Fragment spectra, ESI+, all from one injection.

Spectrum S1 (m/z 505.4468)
- 255.2680 [100] [C17H35O+]
- 117.0880 [94]
- 313.3111 [93] [C20H41O2+]
- 85.0970 [70]
- 197.2258 [68] [C14H29+]
- 505.4463 [58] [C29H61O6+ precursor]
- 127.1450 [49]
- 113.1292 [44]
- 99.1126 [41]
- 141.1618 [35] [C10H21+]
- 175.1313 [25] [C9H19O3+]
- 101.0916 [25]
- 155.1780 [18] [C11H23+]
- 256.2716 [16]
- 314.3149 [16]
- 371.3527 [11] [C23H47O3+]
- 233.1740 [10] [C12H25O4+]
- 111.1126 [10]
- 198.2286 [9]
- 99.0763 [8]
- 193.1439 [7] [C9H21O4+]
- 97.0982 [6]
Annotation: Best ion formula, uncertain: C29H61O6+. Estimated probability 0.55. RT 6.2 min.
Structure candidates for C29H60O6 [M+H]+, most likely first: CCCCCCCCCCCCCCOCC(C)OCC(C)OCC(C)OCC(C)OCC(C)O (in silico), p=14% | other, p=86%

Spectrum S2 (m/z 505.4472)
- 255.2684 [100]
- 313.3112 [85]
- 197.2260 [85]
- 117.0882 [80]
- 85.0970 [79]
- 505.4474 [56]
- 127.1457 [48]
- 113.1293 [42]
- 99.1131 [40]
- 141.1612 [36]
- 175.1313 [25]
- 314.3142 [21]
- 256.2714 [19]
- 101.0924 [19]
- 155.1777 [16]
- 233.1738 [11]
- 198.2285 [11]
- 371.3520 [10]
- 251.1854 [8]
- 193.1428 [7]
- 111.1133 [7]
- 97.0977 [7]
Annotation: Best ion formula, uncertain: C29H61O6+. Some main peaks are unassigned, so the spectrum may be mixed. RT 6.3 min.

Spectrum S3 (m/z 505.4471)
- 255.2681 [100] [C17H35O+]
- 313.3106 [90] [C20H41O2+]
- 197.2255 [83] [C14H29+]
- 117.0879 [77]
- 85.0969 [72]
- 505.4474 [49] [C29H61O6+ precursor]
- 113.1293 [48]
- 127.1456 [42]
- 99.1131 [38]
- 141.1615 [36] [C10H21+]
- 175.1314 [20] [C9H19O3+]
- 256.2719 [19]
- 314.3137 [17]
- 155.1776 [16] [C11H23+]
- 198.2287 [12]
- 101.0930 [10]
- 233.1743 [9] [C12H25O4+]
- 371.3528 [8] [C23H47O3+]
- 97.0976 [8]
- 251.1857 [8] [C12H27O5+]
- 111.1126 [7]
- 193.1412 [6] [C9H21O4+]
Annotation: Best ion formula, uncertain: C29H61O6+. Estimated probability 0.55. RT 6.3 min.
Structure candidates for C29H60O6 [M+H]+, most likely first: CCCCCCCCCCCCCCOCC(C)OCC(C)OCC(C)OCC(C)OCC(C)O (in silico), p=14% | other, p=86%

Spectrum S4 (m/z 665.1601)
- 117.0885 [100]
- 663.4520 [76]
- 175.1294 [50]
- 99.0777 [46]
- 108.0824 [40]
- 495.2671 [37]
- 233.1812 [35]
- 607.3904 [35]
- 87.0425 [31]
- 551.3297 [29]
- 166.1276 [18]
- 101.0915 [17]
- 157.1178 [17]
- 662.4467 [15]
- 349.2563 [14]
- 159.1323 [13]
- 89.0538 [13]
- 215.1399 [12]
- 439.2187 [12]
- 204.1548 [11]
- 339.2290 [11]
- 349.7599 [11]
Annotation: By mass alone: 87.0425 C4H7O2+. RT 6.3 min.

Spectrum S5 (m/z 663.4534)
- 663.4516 [100] [C42H64O4P+ precursor]
- 607.3937 [73] [C38H56O4P+ (loss of C4H8)]
- 175.1299 [59]
- 117.0888 [52]
- 552.3285 [41]
- 495.2634 [41] [C30H40O4P+]
- 551.3275 [35] [C34H48O4P+]
- 608.3912 [32]
- 496.2674 [22]
- 137.1060 [21]
- 108.0826 [20]
- 233.1740 [20]
- 166.1267 [19]
- 157.1218 [16]
- 439.2043 [16] [C26H32O4P+]
- 101.0885 [14]
- 87.0392 [10]
- 159.1328 [10]
- 561.3483 [10] [C36H50O3P+]
- 609.3930 [9]
- 553.3372 [9] [C34H50O4P+]
- 609.4221 [9]
Annotation: Likely formula C42H63O4P ([M+H]+, ion C42H64O4P+). A better scan would help confirm this. Estimated probability 0.74. RT 6.3 min.
Structure candidates for C42H63O4P [M+H]+, most likely first: Tris(2,4-di-tert-butylphenyl)phosphate, CC(C)(C)c1ccc(OP(=O)(Oc2ccc(C(C)(C)C)cc2C(C)(C)C)Oc2ccc(C(C)(C)C)cc2C(C)(C)C)c(C(C)(C)C)c1, p=22% | tris(2,5-ditert-butylphenyl) phosphate, CC(C)(C)c1ccc(C(C)(C)C)c(OP(=O)(Oc2cc(C(C)(C)C)ccc2C(C)(C)C)Oc2cc(C(C)(C)C)ccc2C(C)(C)C)c1, p=3% | other, p=75%

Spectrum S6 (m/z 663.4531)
- 663.4559 [100] [C42H64O4P+ precursor]
- 607.3924 [65] [C38H56O4P+ (loss of C4H8)]
- 551.3301 [36] [C34H48O4P+]
- 117.0877 [35]
- 495.2657 [31] [C30H40O4P+]
- 608.3976 [28]
- 175.1311 [17]
- 552.3344 [12]
- 233.1761 [11]
- 496.2726 [11]
- 439.2036 [10] [C26H32O4P+]
- 108.0834 [9]
- 137.1059 [6]
- 383.1397 [6] [C22H24O4P+]
- 166.1264 [6]
- 291.2129 [6]
- 115.0731 [6]
- 99.0774 [5]
- 157.1229 [5]
- 609.3975 [5]
- 661.4681 [5]
- 204.1562 [5]
Annotation: [M+H]+ of C42H63O4P; best candidate, uncertain: Tris(2,4-di-tert-butylphenyl)phosphate, CC(C)(C)c1ccc(OP(=O)(Oc2ccc(C(C)(C)C)cc2C(C)(C)C)Oc2ccc(C(C)(C)C)cc2C(C)(C)C)c(C(C)(C)C)c1. Estimated probability 0.55. RT 6.3 min.
Structure candidates for C42H63O4P [M+H]+, most likely first: Tris(2,4-di-tert-butylphenyl)phosphate, CC(C)(C)c1ccc(OP(=O)(Oc2ccc(C(C)(C)C)cc2C(C)(C)C)Oc2ccc(C(C)(C)C)cc2C(C)(C)C)c(C(C)(C)C)c1, p=55% | tris(2,5-ditert-butylphenyl) phosphate, CC(C)(C)c1ccc(C(C)(C)C)c(OP(=O)(Oc2cc(C(C)(C)C)ccc2C(C)(C)C)Oc2cc(C(C)(C)C)ccc2C(C)(C)C)c1, p=4% | tris(3,4-ditert-butylphenyl) phosphate, CC(C)(C)c1ccc(OP(=O)(Oc2ccc(C(C)(C)C)c(C(C)(C)C)c2)Oc2ccc(C(C)(C)C)c(C(C)(C)C)c2)cc1C(C)(C)C, p=3% | other, p=38%

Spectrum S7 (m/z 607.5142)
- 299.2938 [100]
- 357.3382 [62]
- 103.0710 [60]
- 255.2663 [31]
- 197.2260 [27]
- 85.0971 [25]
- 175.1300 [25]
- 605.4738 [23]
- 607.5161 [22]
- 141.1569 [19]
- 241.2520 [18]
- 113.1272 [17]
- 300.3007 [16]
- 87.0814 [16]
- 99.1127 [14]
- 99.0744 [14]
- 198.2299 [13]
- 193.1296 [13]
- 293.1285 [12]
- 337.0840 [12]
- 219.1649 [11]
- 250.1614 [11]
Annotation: Best ion formula, uncertain: C34H71O8+. RT 6.3 min.

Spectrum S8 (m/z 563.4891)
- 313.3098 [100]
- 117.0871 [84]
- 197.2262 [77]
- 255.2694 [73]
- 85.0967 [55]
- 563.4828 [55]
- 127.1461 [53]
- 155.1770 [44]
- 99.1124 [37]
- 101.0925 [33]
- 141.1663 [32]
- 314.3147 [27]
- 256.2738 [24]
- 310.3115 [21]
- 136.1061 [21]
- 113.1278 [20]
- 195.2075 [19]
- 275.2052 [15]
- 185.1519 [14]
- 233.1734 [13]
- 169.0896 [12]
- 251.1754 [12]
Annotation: Likely formula C32H66O7 ([M+H]+, ion C32H67O7+). Some main peaks are unassigned, so the spectrum may be mixed. RT 6.3 min.

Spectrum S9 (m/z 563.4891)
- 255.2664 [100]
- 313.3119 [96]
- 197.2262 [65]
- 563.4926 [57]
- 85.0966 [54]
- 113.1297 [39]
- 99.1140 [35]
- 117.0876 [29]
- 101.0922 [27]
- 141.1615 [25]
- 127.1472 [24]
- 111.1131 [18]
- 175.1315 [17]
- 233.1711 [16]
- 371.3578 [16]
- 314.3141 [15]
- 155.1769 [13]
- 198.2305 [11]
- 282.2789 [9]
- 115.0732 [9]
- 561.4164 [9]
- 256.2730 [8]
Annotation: By mass alone: 141.1615 C10H21+, 127.1472 C9H19+. RT 6.4 min.

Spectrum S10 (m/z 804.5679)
- 186.1226 [100] [C8H16N3O2+]
- 117.0883 [83]
- 175.1318 [80] [C9H19O3+]
- 215.1429 [77] [C15H19O+]
- 801.5626 [75]
- 244.1655 [74] [C11H22N3O3+]
- 621.4220 [47] [C36H62O6P+]
- 563.3770 [47] [C28H56N2O7P+]
- 447.2981 [45]
- 801.0378 [45]
- 302.2065 [42] [C14H28N3O4+]
- 802.5772 [42]
- 115.0705 [40]
- 273.1847 [40] [C18H25O2+]
- 679.4672 [38] [C39H68O7P+]
- 101.0925 [37]
- 272.1808 [36]
- 185.1134 [36]
- 233.1759 [33]
- 505.3324 [32] [C25H50N2O6P+]
- 331.2307 [30]
- 206.1388 [29]
Annotation: Best ion formula, uncertain: C45H79N3O7P+. This ion alone may not settle the call. Estimated probability 0.51. RT 6.4 min.

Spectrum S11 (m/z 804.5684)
- 801.5700 [100]
- 802.5659 [47]
- 186.1235 [42] [C8H16N3O2+]
- 175.1319 [38] [C9H19O3+]
- 302.2104 [38] [C19H28NO2+]
- 273.1882 [34]
- 215.1419 [31] [C15H19O+]
- 563.3798 [28]
- 117.0886 [28]
- 233.1715 [26]
- 244.1647 [26] [C11H22N3O3+]
- 101.0906 [20]
- 302.7144 [20]
- 679.4611 [19] [C39H68O7P+]
- 505.3318 [19] [C26H50O7P+]
- 389.2581 [18]
- 737.5050 [18]
- 621.4177 [17]
- 447.2916 [17]
- 800.5308 [16]
- 331.2297 [14]
- 243.1559 [14]
Annotation: Best ion formula, uncertain: C45H79N3O7P+. This ion alone may not settle the call. Estimated probability 0.55. RT 6.4 min.

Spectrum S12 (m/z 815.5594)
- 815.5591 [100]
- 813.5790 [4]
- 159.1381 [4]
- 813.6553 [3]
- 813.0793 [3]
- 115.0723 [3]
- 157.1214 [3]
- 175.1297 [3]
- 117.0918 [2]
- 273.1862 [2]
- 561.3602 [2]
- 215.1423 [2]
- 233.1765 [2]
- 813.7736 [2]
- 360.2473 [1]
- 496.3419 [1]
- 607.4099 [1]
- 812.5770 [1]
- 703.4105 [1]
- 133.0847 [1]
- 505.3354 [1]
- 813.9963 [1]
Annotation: Best ion formula, uncertain: C46H81NaO8P+. This ion alone may not settle the call. RT 6.4 min.

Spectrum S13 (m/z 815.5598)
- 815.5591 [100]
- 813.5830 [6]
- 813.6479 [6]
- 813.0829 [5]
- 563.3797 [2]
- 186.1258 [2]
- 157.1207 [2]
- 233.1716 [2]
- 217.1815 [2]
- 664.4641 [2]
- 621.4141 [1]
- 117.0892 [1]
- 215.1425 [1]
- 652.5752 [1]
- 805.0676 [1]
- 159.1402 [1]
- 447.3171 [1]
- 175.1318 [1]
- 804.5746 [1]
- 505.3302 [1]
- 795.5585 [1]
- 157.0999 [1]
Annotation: Best ion formula, uncertain: C46H81NaO8P+. This ion alone may not settle the call. RT 6.4 min.

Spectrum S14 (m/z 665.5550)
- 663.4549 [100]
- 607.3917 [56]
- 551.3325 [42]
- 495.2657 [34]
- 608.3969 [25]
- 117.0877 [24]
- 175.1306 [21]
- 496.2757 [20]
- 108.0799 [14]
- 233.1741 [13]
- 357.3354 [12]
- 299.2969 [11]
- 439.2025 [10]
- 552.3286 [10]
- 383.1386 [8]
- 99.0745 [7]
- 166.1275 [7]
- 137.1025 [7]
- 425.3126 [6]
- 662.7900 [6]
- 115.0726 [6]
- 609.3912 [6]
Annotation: Best ion formula, uncertain: C37H77O9+. Some main peaks are unassigned, so the spectrum may be mixed. RT 6.5 min.

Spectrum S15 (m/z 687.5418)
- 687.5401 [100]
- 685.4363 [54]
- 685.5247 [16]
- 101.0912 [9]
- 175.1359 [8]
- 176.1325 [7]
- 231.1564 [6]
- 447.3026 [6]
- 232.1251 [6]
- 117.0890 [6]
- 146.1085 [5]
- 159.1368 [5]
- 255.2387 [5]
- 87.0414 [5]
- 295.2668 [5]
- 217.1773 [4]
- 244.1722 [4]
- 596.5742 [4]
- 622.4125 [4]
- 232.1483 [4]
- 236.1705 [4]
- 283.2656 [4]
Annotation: Best ion formula, uncertain: C37H76NaO9+. This ion alone may not settle the call. RT 6.5 min.

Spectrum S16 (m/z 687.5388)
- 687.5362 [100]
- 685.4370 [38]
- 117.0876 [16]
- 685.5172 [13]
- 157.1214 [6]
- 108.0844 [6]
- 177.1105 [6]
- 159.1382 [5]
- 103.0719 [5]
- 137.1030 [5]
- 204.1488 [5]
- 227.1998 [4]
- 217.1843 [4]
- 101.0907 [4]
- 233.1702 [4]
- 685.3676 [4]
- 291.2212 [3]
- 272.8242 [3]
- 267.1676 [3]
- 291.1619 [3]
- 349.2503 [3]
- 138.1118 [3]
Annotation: Best ion formula, uncertain: C37H76NaO9+. This ion alone may not settle the call. RT 6.5 min.

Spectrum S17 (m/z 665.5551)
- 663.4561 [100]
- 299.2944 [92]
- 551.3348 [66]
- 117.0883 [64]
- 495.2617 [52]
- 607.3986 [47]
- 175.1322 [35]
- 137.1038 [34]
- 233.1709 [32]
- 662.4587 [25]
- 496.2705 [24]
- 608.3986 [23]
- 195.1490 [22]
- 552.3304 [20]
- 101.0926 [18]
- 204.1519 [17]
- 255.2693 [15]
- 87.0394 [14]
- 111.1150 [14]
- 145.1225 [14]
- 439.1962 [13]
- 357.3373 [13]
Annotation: Best ion formula, uncertain: C37H77O9+. Some main peaks are unassigned, so the spectrum may be mixed. RT 6.5 min.

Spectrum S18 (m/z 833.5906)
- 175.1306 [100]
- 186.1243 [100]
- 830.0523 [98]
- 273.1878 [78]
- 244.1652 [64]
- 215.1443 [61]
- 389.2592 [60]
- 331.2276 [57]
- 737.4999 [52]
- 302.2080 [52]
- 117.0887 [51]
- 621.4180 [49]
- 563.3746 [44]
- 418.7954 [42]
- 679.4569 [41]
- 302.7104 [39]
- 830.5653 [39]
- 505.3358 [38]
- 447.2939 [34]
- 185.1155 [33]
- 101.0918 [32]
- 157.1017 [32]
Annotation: Tentatively the lipid PC 40:7 (C48H82NO8P, [M+H]+). The selected precursor is its M+1 isotope peak. Estimated probability 0.61. RT 6.5 min.

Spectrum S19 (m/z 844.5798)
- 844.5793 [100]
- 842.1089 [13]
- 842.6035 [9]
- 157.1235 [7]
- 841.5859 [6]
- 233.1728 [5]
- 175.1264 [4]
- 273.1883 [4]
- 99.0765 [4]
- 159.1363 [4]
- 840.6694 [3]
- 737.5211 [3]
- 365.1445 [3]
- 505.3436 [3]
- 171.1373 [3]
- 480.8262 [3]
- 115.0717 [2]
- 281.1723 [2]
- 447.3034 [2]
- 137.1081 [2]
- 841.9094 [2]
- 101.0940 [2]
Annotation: By mass alone: 137.1081 C8H13N2+. RT 6.5 min.

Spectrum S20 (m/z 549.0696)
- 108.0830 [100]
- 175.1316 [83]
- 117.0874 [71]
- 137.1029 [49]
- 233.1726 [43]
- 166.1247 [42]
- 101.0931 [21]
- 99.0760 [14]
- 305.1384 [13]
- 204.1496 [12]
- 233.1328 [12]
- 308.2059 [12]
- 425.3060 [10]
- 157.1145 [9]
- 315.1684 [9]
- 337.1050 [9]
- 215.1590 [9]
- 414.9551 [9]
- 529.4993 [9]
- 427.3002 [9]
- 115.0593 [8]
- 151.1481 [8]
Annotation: By mass alone: 151.1481 C11H19+. RT 6.6 min.

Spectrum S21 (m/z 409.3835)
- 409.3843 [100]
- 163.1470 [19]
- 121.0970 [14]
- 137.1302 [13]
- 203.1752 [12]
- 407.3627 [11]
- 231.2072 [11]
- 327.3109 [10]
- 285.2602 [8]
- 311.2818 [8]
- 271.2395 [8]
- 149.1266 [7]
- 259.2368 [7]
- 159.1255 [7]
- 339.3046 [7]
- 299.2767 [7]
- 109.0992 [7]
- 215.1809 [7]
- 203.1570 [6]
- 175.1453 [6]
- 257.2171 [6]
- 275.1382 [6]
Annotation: Composition C30H49+; not identified further. A better scan would help confirm this. RT 6.6 min.

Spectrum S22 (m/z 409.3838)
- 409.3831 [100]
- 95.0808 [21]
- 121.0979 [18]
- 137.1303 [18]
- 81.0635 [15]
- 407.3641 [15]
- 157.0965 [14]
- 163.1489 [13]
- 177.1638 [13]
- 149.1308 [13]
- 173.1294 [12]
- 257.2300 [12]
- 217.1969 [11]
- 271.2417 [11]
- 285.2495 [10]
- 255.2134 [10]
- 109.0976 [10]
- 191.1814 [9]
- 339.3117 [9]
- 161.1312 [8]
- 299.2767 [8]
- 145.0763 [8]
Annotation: Best ion formula, uncertain: C30H49+. RT 6.6 min.

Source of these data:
Species: Homo sapiens
Acquired on: maXis
Clinical group: healthy
Material: skin
Data set: DrugMetabolism
